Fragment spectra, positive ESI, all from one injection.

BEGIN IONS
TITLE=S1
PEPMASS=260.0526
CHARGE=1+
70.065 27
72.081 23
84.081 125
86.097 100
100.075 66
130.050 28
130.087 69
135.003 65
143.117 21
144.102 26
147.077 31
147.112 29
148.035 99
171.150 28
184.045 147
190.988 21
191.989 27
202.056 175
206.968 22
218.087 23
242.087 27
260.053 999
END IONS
Reads as inorganic or metal-containing ion. A better scan would help confirm this. Confidence 0.78. RT 17 s.

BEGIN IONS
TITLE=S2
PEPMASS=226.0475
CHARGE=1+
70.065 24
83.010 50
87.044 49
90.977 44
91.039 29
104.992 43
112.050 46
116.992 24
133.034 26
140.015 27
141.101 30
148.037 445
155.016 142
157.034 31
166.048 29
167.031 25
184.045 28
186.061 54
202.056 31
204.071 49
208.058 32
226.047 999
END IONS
Ion formula probably C11H9NNaO3+. This ion alone may not settle the call. RT 17 s.

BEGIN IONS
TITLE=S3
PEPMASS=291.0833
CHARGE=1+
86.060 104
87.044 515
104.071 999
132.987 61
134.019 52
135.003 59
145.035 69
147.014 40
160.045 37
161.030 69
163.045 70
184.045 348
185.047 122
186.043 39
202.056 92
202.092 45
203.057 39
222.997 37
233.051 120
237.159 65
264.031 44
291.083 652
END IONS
By mass alone: 104.071 C4H10NO2+, 87.044 C4H7O2+, 86.060 C4H8NO+. Tentative formulas, best first: C11H19N2O3S2+ 0.14. RT 18 s.

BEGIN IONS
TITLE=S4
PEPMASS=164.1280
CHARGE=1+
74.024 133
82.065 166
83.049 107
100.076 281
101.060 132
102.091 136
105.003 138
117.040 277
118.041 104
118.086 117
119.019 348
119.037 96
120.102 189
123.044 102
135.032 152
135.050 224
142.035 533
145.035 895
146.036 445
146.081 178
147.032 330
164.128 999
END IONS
Ion formula probably C7H18NO3+. Some main peaks are unassigned, so the spectrum may be mixed. RT 19 s.

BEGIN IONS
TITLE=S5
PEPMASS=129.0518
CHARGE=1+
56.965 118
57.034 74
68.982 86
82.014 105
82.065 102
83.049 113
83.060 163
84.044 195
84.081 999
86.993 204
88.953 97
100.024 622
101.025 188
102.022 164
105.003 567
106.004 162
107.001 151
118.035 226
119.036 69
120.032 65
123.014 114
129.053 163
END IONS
By mass alone: 84.044 C4H6NO+, 83.060 C4H7N2+, 57.034 C3H5O+. Possible markers: 84.044 (glutamate or glutamine fragment). RT 19 s.

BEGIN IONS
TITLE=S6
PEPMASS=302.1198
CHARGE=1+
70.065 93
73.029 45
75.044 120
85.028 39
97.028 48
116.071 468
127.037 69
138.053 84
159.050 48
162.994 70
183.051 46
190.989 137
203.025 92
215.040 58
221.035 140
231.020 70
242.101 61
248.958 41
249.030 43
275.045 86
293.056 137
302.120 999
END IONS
The ion is C11H21NNaO7+. A better scan would help confirm this. Confidence 0.93. RT 19 s.
Peaks: 70.065 C4H8N+; 73.029 C3H5O2+; 75.044 C3H7O2+; 85.028 C4H5O2+; 97.028 C5H5O2+; 116.071 C5H10NO2+; 127.037 C4H8NaO3+; 138.053 C5H9NNaO2+; 183.051 C5H11O7+; 242.101 C9H17NNaO5+; 302.120 precursor

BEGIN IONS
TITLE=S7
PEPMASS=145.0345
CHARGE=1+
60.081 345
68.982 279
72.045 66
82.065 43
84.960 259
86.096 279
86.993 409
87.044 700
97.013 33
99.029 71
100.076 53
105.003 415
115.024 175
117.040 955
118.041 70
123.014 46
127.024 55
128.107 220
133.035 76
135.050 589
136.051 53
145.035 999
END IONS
Likely magnesium adduct ion: MgC4H9O4+. Confidence 0.63. RT 20 s.

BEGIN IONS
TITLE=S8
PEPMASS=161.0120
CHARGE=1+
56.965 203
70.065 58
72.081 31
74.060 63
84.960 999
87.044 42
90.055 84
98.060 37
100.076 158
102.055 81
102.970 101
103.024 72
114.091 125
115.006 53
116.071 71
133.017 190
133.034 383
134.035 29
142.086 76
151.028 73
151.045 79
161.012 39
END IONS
Reads as metal adduct ion. Confidence 0.52. RT 20 s.

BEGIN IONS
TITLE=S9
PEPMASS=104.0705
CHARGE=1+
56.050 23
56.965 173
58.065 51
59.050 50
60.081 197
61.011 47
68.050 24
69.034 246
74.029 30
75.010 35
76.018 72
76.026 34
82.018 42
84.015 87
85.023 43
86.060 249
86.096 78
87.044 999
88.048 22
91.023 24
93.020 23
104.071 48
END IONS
Likely formula C4H9NO2 ([M+H]+, ion C4H10NO2+). Confidence 0.85. RT 20 s.
Peaks: 58.065 C3H8N+; 59.050 C3H7O+; 60.081 C3H10N+; 69.034 C4H5O+; 86.060 C4H8NO+; 87.044 C4H7O2+; 104.071 precursor

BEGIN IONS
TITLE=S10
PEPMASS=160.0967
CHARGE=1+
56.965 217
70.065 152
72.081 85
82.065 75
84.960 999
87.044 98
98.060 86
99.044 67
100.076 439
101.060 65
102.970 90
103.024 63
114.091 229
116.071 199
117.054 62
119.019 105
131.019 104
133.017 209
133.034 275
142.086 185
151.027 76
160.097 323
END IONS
The ion is C7H14NO3+. Some main peaks are unassigned, so the spectrum may be mixed. RT 20 s.

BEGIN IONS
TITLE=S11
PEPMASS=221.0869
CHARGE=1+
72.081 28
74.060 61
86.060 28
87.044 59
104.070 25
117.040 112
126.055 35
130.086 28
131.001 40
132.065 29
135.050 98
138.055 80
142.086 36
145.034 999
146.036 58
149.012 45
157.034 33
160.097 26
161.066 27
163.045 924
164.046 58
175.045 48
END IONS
No confident match or formula. RT 20 s.

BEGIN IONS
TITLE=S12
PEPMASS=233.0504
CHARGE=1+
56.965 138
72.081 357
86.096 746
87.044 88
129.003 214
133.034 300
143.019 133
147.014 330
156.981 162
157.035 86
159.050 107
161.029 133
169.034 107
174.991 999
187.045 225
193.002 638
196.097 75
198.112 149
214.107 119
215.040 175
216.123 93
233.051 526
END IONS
Mass differences fit H2O to 215.040, CH2O2 to 187.045, CH2O2 + H2O to 169.034, C2H2O3 to 159.050. RT 20 s.

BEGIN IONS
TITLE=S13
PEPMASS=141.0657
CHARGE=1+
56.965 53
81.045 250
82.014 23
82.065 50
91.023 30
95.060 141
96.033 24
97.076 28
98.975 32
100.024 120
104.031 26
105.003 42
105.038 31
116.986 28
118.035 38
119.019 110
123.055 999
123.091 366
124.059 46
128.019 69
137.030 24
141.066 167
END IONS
Likely formula C6H8N2O2 ([M+H]+, ion C6H9N2O2+). A better scan would help confirm this. Confidence 0.91. RT 21 s.
Peaks: 81.045 C4H5N2+; 82.065 C5H8N+; 95.060 C5H7N2+; 123.055 C6H7N2O+; 141.066 precursor
Ranked candidates for C6H8N2O2 [M+H]+: imidazole propionate, O=C(O)CCc1c[nH]cn1 (44%); 2-(1,2-dihydropyrazin-2-yl)acetic acid, O=C(O)CC1C=NC=CN1 (5%); other (51%)

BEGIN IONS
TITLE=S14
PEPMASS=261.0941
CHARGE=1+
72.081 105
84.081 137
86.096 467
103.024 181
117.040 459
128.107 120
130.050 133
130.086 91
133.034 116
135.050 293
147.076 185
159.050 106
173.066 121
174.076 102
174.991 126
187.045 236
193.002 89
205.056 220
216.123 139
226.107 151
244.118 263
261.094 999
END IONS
By mass alone: 130.086 C6H12NO2+, 130.050 C5H8NO3+, 86.096 C5H12N+, 84.081 C5H10N+, 72.081 C4H10N+. Possible markers: 86.096 (leucine or isoleucine immonium), 84.081 (lysine or pipecolate immonium). RT 21 s.

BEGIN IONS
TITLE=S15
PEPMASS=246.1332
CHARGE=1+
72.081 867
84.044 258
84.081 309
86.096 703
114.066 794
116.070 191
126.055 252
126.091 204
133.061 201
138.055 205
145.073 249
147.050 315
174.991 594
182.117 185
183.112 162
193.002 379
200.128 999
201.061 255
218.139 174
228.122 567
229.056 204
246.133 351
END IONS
Likely formula C11H19NO5 ([M+H]+, ion C11H20NO5+). Class: Carboxylic acids and derivatives. Confidence 0.71. RT 21 s.
Peaks: 72.081 C4H10N+; 84.044 C4H6NO+; 84.081 C5H10N+; 86.096 C5H12N+; 126.055 C6H8NO2+; 126.091 C7H12NO+; 182.117 C10H16NO2+; 200.128 C10H18NO3+; 218.139 C10H20NO4+; 246.133 precursor

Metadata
Organism or sample type: Homo sapiens
Acquired on: Q Exactive
Study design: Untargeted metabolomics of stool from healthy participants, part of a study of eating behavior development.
Extract: ethanol-water (9:1)
Material: stool
Clinical group: healthy
Method: C18 RP-UHPLC, Q Exactive, positive mode
Title: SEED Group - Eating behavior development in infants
Keywords: Metabolomics
